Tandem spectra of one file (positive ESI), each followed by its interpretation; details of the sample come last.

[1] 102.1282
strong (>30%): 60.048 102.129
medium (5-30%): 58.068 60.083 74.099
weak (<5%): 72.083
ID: Best ion formula, uncertain: C6H16N+. Some main peaks are unassigned, so the spectrum may be mixed. It comes off at 7.9 min.

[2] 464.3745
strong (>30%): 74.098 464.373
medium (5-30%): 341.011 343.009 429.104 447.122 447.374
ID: Best ion formula, uncertain: C28H50NO4+. This scan alone may not settle the call. It comes off at 9.4 min.

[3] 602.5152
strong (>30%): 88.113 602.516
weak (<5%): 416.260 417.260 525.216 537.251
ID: Small ions: 88.113 C5H14N+. Tentative formulas, best first: C38H68NO4+ (score 0.31, explains 47%). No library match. It comes off at 10.9 min.

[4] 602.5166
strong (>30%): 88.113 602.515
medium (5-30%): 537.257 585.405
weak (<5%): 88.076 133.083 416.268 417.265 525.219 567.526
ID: Small ions: 88.113 C5H14N+, 88.076 C4H10NO+. No confident formula. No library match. It comes off at 8.1 min.

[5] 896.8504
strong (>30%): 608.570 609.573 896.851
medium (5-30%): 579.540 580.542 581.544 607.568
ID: Best ion formula, uncertain: C56H112NO6+. What was isolated is the M+2 isotope of that ion. It comes off at 11.1 min.

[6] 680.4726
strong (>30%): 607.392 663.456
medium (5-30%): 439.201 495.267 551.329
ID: [M+NH4]+ of C42H63O4P; probably Tris(2,4-di-tert-butylphenyl)phosphate, CC(C)(C)c1ccc(OP(=O)(Oc2ccc(C(C)(C)C)cc2C(C)(C)C)Oc2ccc(C(C)(C)C)cc2C(C)(C)C)c(C(C)(C)C)c1 or a near isomer. Class: Organic phosphoric acids and derivatives. It comes off at 8.6 min.
Peak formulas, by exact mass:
439.201 C26H32O4P+
495.267 C30H40O4P+
551.329 C34H48O4P+
607.392 C38H56O4P+ (C4H11N lost)
663.456 C42H64O4P+ (NH3 lost)
Candidates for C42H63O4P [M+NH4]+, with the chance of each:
Tris(2,4-di-tert-butylphenyl)phosphate, CC(C)(C)c1ccc(OP(=O)(Oc2ccc(C(C)(C)C)cc2C(C)(C)C)Oc2ccc(C(C)(C)C)cc2C(C)(C)C)c(C(C)(C)C)c1 (0.36)
tris(3,5-ditert-butylphenyl) phosphate, CC(C)(C)c1cc(OP(=O)(Oc2cc(C(C)(C)C)cc(C(C)(C)C)c2)Oc2cc(C(C)(C)C)cc(C(C)(C)C)c2)cc(C(C)(C)C)c1 (0.04)
other (0.60)

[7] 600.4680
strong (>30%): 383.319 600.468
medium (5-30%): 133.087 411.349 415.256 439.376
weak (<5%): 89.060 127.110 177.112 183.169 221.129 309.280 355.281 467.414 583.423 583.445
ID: Composition C30H66NO10+; not identified further. Class: Organooxygen compounds. It comes off at 7.7 min.
Peak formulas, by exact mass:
89.060 C4H9O2+
133.087 C6H13O3+
177.112 C8H17O4+
309.280 C20H37O2+
415.256 C18H39O10+
439.376 C27H51O4+
467.414 C29H55O4+
583.445 C30H63O10+ (NH3 lost)
600.468 C30H66NO10+ precursor

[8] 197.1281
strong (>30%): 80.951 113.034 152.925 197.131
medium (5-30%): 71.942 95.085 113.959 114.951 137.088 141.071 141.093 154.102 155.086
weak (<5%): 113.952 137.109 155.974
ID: Small ions: 113.034 C4H5N2O2+. No confident formula. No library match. It comes off at 8.0 min.

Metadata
Material: lipid standards
Method: positive mode
Run type: standard
Title: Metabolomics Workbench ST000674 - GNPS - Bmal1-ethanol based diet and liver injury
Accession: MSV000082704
